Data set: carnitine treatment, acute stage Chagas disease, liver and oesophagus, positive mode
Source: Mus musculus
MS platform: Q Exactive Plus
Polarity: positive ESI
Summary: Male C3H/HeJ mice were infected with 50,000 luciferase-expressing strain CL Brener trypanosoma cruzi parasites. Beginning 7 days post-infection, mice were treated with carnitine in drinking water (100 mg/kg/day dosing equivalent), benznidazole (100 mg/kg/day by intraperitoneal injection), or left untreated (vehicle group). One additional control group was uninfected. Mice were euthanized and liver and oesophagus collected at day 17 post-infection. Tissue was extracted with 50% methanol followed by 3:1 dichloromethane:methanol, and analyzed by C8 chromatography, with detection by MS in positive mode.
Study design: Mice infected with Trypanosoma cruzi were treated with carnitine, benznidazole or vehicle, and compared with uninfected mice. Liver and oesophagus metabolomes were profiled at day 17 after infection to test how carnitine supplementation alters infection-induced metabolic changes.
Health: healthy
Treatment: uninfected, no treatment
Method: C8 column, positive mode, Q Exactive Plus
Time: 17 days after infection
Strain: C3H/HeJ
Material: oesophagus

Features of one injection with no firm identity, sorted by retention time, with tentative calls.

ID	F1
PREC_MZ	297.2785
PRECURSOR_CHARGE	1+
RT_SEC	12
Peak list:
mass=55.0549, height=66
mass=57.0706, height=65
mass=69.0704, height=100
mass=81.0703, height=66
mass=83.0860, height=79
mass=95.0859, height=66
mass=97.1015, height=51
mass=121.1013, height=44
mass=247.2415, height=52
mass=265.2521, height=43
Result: Tentatively the lipid FA 18:1 methyl ester (C19H36O2, [M+H]+).
Peaks:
265.2521 C18H33O+ loss of CH4O
247.2415 C18H31+ loss of CH6O2
121.1013 C9H13+
97.1015 C7H13+
95.0859 C7H11+
83.0860 C6H11+
81.0703 C6H9+
69.0704 C5H9+
57.0706 C4H9+
55.0549 C4H7+

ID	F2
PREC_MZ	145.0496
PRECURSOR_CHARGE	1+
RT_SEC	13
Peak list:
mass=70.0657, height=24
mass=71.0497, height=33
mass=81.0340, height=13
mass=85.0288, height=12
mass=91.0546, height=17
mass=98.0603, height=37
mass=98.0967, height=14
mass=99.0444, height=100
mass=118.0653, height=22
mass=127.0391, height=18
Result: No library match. Formula: undetermined. Losses from the precursor: H2O to 127.0391, CH2O2 to 99.0444, CH2O2 + H2O to 81.0340, C2H2O3 to 71.0497. By mass alone: 127.0391 C6H7O3+, 99.0444 C5H7O2+, 91.0546 C7H7+, 85.0288 C4H5O2+, 81.0340 C5H5O+, 71.0497 C4H7O+. Commonly read as 91.0546 (benzyl or tropylium), though other structures fit.

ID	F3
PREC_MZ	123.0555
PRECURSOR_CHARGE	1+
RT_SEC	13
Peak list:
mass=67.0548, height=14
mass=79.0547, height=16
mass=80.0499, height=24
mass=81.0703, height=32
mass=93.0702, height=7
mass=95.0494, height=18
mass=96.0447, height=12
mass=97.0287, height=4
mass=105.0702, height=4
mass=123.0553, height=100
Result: The ion is C6H7N2O+.

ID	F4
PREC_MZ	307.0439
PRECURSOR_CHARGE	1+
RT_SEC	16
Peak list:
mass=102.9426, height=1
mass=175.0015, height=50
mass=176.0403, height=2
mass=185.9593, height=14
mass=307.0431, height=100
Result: [M+K]+ of C10H12N4O5; best candidate, uncertain: Inosine, O=c1nc[nH]c2c1ncn2C1OC(CO)C(O)C1O. Another ion of the same compound would help confirm this.
Peaks:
307.0431 precursor
175.0015 C5H4KN4O+

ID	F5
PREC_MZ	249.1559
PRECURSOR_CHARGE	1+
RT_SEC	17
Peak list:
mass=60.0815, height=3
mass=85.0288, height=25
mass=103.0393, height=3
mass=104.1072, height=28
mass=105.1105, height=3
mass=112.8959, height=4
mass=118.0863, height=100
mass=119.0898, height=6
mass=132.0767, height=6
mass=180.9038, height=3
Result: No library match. Ranked ion formulas (unconfirmed): C9H21N4O4+ 0.21. By mass alone: 118.0863 C5H12NO2+, 104.1072 C5H14NO+, 85.0288 C4H5O2+. Commonly read as 104.1072 (choline), 85.0288 (the acylcarnitine marker), though other structures fit.

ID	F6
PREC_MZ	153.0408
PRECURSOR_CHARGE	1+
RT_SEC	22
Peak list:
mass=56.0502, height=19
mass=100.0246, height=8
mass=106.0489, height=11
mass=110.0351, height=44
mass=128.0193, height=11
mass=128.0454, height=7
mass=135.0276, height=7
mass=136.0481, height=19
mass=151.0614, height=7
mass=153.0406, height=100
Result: Likely formula C5H4N4O2 ([M+H]+, ion C5H5N4O2+).

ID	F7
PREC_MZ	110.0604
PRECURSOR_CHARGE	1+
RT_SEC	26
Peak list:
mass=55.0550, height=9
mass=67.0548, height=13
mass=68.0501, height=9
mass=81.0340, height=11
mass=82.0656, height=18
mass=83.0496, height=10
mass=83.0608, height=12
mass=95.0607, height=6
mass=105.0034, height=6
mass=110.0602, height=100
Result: The ion is C6H8NO+. This scan alone may not settle the call.
Peaks:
110.0602 precursor
83.0496 C5H7O+ loss of HCN
82.0656 C5H8N+ loss of CO
81.0340 C5H5O+ loss of CH3N
68.0501 C4H6N+ loss of C2H2O
67.0548 C5H7+ loss of HNCO
55.0550 C4H7+ loss of C2HNO

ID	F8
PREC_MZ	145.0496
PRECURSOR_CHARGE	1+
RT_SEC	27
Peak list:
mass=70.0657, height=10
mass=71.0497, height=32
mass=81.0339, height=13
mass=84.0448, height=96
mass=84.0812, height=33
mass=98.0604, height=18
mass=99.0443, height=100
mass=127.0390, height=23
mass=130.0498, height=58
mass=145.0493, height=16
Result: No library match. Formula: undetermined. Losses from the precursor: H2O to 127.0390, CH2O2 to 99.0443, CH2O2 + H2O to 81.0339, C2H2O3 to 71.0497. By mass alone: 99.0443 C5H7O2+, 84.0448 C4H6NO+, 81.0339 C5H5O+, 71.0497 C4H7O+. Commonly read as 84.0448 (glutamate or glutamine fragment), though other structures fit.

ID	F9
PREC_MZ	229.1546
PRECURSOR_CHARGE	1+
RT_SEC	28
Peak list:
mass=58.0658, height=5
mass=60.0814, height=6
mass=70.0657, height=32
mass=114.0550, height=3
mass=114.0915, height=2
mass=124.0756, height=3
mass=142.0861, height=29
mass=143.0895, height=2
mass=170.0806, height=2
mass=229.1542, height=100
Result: [M]+ of C11H21N2O3, probably Tmap, CC(C(=O)N1CCCC1C(=O)[O-])[N+](C)(C)C. Likely class: Carboxylic acids and derivatives.
Structure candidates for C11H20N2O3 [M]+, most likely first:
Tmap, CC(C(=O)N1CCCC1C(=O)[O-])[N+](C)(C)C (0.70)
something else (0.30)
Peaks:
229.1542 precursor
170.0806 C8H12NO3+ loss of C3H9N
142.0861 C7H12NO2+ loss of C4H9NO
124.0756 C7H10NO+
114.0915 C6H12NO+
114.0550 C5H8NO2+
70.0657 C4H8N+ pyrrolinium (proline/pyrrolidine immonium)
60.0814 C3H10N+ protonated trimethylamine
58.0658 C3H8N+

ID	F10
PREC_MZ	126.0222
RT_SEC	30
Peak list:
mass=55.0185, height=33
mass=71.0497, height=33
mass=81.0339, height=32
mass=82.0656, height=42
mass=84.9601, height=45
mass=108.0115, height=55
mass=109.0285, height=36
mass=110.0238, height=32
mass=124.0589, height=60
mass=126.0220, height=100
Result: The ion is C2H8NO3S+. Much of the strong signal is not assigned to this ion.

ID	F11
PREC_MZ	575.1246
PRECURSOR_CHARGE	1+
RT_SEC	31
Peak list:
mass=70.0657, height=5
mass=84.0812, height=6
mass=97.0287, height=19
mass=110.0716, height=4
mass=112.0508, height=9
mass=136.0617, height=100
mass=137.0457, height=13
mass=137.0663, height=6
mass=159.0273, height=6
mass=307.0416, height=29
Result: Ion formula probably C20H24KN8O10+. Another ion of the same compound would help confirm this.
Peaks:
112.0508 C4H6N3O+
97.0287 C5H5O2+
84.0812 C5H10N+
70.0657 C4H8N+

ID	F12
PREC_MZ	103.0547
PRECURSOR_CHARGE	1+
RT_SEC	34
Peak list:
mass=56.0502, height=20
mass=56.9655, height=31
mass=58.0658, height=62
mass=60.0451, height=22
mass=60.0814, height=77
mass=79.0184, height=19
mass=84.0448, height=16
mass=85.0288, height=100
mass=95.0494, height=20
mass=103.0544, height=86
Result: Ion formula probably C8H7+. Possibly formed in the source. Much of the strong signal is not assigned to this ion.

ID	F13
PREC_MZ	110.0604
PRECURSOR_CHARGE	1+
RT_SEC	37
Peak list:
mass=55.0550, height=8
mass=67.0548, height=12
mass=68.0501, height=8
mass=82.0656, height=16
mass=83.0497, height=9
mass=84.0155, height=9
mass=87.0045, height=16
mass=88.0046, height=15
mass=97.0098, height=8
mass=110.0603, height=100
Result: The ion is C6H8NO+. This scan alone may not settle the call.

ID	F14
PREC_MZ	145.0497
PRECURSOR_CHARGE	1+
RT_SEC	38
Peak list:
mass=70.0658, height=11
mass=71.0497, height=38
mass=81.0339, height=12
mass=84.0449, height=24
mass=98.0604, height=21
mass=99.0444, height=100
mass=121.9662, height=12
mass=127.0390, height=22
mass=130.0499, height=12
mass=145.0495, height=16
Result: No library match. Formula: undetermined. Losses from the precursor: H2O to 127.0390, CH2O2 to 99.0444, CH2O2 + H2O to 81.0339, C2H2O3 to 71.0497. By mass alone: 99.0444 C5H7O2+, 84.0449 C4H6NO+, 81.0339 C5H5O+, 71.0497 C4H7O+. Commonly read as 84.0449 (glutamate or glutamine fragment), though other structures fit.

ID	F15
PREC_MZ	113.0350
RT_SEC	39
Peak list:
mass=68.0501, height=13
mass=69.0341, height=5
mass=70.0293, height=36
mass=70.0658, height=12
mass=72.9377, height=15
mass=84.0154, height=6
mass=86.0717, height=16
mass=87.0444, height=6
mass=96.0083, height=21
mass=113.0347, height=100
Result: [M+H]+ of C4H4N2O2; best candidate, uncertain: Uracil, O=c1cc[nH]c(=O)[nH]1.

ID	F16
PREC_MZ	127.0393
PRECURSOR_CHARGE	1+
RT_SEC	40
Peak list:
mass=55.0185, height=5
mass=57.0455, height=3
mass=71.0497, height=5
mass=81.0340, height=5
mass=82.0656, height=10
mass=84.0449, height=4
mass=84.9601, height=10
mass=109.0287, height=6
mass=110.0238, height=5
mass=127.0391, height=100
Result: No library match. Formula: undetermined. Losses from the precursor: H2O to 109.0287, CH2O2 to 81.0340. By mass alone: 109.0287 C6H5O2+, 81.0340 C5H5O+, 71.0497 C4H7O+, 57.0455 C2H5N2+, 55.0185 C3H3O+.

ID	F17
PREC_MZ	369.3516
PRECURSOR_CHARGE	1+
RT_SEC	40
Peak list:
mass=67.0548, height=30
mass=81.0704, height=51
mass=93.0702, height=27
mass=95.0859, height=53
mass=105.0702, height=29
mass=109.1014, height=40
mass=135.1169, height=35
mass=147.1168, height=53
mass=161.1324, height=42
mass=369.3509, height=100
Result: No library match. Formula: undetermined. By mass alone: 161.1324 C12H17+, 147.1168 C11H15+, 135.1169 C10H15+, 109.1014 C8H13+, 105.0702 C8H9+, 95.0859 C7H11+, 93.0702 C7H9+, 81.0704 C6H9+, 67.0548 C5H7+.

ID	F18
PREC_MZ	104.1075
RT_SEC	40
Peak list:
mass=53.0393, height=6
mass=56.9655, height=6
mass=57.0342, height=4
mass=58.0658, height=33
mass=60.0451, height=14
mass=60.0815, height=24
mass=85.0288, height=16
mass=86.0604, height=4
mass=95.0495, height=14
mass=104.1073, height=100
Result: [M]+ of C5H14NO, probably Choline, C[N+](C)(C)CCO. Likely class: Organonitrogen compounds.
Structure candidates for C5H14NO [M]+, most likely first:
Choline, C[N+](C)(C)CCO (0.90)
something else (0.10)
Peaks:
104.1073 precursor
60.0815 C3H10N+ protonated trimethylamine
60.0451 C2H6NO+ loss of C3H8
58.0658 C3H8N+ dimethyliminium
57.0342 C3H5O+ loss of C2H9N
53.0393 C4H5+ loss of CH9NO

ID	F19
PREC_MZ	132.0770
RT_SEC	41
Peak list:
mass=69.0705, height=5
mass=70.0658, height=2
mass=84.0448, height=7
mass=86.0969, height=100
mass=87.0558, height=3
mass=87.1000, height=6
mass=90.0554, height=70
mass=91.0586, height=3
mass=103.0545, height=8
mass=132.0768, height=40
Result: The ion is C4H10N3O2+.

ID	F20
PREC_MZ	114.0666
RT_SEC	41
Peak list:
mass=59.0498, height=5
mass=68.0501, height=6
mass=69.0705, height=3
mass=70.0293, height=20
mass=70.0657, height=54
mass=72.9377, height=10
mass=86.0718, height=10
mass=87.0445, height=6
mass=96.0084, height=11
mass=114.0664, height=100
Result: Ion formula probably C4H8N3O+.

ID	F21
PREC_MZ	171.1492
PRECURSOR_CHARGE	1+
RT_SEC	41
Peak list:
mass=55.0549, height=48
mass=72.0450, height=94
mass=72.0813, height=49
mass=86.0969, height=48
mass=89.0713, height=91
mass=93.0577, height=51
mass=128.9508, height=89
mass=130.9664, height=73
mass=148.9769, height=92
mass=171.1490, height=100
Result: Ion formula probably C9H19N2O+.

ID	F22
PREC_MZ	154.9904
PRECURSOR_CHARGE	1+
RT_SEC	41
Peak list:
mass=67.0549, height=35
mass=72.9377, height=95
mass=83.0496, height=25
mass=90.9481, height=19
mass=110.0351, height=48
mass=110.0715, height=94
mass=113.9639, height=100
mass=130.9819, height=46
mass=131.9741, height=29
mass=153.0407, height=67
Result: Likely iron adduct ion: FeC4H7N2O+.

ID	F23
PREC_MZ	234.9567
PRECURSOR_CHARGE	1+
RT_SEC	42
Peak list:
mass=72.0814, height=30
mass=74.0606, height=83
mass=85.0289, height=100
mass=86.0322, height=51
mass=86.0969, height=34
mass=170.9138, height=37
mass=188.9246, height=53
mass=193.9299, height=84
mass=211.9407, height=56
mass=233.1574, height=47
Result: Likely inorganic or metal-containing ion. This scan alone may not settle the call.

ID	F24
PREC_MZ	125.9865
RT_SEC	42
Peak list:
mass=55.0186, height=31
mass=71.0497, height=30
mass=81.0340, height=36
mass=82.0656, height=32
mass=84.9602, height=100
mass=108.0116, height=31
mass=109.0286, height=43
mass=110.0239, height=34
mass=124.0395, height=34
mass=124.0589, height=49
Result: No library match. Formula: undetermined.

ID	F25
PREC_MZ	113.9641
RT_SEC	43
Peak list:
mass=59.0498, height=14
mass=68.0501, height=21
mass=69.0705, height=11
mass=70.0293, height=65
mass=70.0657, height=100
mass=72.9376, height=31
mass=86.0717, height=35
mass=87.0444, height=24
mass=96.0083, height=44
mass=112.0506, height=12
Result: Likely iron adduct ion: FeC2H4NO+. This scan alone may not settle the call.

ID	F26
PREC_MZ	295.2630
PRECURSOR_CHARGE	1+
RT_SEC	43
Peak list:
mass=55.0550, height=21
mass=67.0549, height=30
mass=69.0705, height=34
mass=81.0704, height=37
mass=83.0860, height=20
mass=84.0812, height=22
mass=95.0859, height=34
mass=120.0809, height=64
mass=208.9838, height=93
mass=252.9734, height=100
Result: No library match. Formula: undetermined. By mass alone: 95.0859 C7H11+, 84.0812 C5H10N+, 83.0860 C6H11+, 81.0704 C6H9+, 69.0705 C5H9+, 67.0549 C5H7+, 55.0550 C4H7+. Commonly read as 84.0812 (lysine or pipecolate immonium), though other structures fit.

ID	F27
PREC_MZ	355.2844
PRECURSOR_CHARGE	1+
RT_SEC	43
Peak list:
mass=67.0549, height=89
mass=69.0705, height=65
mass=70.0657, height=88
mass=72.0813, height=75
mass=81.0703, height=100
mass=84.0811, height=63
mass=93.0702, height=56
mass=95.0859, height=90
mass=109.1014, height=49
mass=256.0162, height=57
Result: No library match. Formula: undetermined. By mass alone: 109.1014 C8H13+, 95.0859 C7H11+, 93.0702 C7H9+, 84.0811 C5H10N+, 81.0703 C6H9+, 72.0813 C4H10N+, 70.0657 C4H8N+, 69.0705 C5H9+, 67.0549 C5H7+. Commonly read as 84.0811 (lysine or pipecolate immonium), 70.0657 (proline immonium), though other structures fit.

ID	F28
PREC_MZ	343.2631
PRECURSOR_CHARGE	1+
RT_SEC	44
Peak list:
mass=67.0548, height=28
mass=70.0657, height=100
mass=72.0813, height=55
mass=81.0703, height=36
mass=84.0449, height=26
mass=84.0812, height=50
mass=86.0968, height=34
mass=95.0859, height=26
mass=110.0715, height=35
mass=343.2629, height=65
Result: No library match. Formula: undetermined. By mass alone: 110.0715 C5H8N3+, 95.0859 C7H11+, 86.0968 C5H12N+, 84.0812 C5H10N+, 84.0449 C4H6NO+, 81.0703 C6H9+, 72.0813 C4H10N+, 70.0657 C4H8N+, 67.0548 C5H7+. Commonly read as 110.0715 (histidine immonium), 86.0968 (leucine or isoleucine immonium), 84.0812 (lysine or pipecolate immonium), though other structures fit.

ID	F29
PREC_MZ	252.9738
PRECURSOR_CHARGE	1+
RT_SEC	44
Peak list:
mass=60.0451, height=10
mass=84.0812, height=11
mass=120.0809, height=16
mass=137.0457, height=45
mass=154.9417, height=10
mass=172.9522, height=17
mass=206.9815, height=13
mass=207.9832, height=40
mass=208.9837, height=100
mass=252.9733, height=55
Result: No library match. Formula: undetermined. Losses from the precursor: CO2 to 208.9837.

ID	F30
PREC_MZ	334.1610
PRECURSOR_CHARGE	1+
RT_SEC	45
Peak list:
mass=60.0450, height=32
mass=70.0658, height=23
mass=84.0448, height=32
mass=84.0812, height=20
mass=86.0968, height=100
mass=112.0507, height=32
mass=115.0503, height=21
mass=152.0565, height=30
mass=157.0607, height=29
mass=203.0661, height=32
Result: Likely formula C13H23N3O7 ([M+H]+, ion C13H24N3O7+). Likely class: Polypeptides.
Structure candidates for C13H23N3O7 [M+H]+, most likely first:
Ser-Asp-Ile, CCC(C)C(NC(=O)C(CC(=O)O)NC(=O)C(N)CO)C(=O)O (0.28)
Ser-Asp-Leu, CC(C)CC(NC(=O)C(CC(=O)O)NC(=O)C(N)CO)C(=O)O (0.04)
something else (0.68)
Peaks:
203.0661 C7H11N2O5+
157.0607 C6H9N2O3+
152.0565 C4H10NO5+
115.0503 C4H7N2O2+
112.0507 C4H6N3O+
86.0968 C5H12N+
84.0812 C5H10N+
84.0448 C4H6NO+
70.0658 C4H8N+
60.0450 C2H6NO+

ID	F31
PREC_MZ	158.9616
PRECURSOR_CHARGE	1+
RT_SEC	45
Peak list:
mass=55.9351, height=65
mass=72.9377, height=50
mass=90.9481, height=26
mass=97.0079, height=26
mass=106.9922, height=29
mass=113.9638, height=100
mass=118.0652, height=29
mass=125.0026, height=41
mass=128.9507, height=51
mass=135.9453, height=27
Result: Likely inorganic or metal-containing ion.

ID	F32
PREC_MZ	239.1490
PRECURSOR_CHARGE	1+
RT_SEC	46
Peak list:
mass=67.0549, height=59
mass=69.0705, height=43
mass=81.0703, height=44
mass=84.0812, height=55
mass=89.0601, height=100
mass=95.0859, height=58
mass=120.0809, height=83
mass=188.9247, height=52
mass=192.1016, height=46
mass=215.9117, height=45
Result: The ion at 120.0809 would be the monomer if this is a proton-bound dimer. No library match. Formula: undetermined. By mass alone: 120.0809 C8H10N+, 89.0601 C4H9O2+, 84.0812 C5H10N+, 69.0705 C5H9+, 67.0549 C5H7+. Commonly read as 120.0809 (phenylalanine immonium), 89.0601 (polyethylene glycol unit), 84.0812 (lysine or pipecolate immonium), though other structures fit.

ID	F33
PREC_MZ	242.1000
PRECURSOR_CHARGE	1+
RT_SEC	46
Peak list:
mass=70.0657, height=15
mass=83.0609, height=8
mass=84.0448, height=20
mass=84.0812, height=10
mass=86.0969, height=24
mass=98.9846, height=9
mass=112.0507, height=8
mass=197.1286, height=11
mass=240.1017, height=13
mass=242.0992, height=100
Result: Likely formula C9H17NO5 ([M+Na]+, ion C9H17NNaO5+).
Structure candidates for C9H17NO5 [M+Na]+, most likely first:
pantothenic acid, CC(C)(CO)C(O)C(=O)NCCC(=O)O (0.18)
something else (0.82)
Peaks:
242.0992 precursor
86.0969 C5H12N+
84.0812 C5H10N+
84.0448 C4H6NO+
70.0657 C4H8N+

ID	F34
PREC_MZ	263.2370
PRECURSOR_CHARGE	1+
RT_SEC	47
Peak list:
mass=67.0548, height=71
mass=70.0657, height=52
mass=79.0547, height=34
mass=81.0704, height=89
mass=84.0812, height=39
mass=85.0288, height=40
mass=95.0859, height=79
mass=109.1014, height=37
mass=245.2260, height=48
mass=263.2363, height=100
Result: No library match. Formula: undetermined. By mass alone: 109.1014 C8H13+, 95.0859 C7H11+, 81.0704 C6H9+, 79.0547 C6H7+, 67.0548 C5H7+.
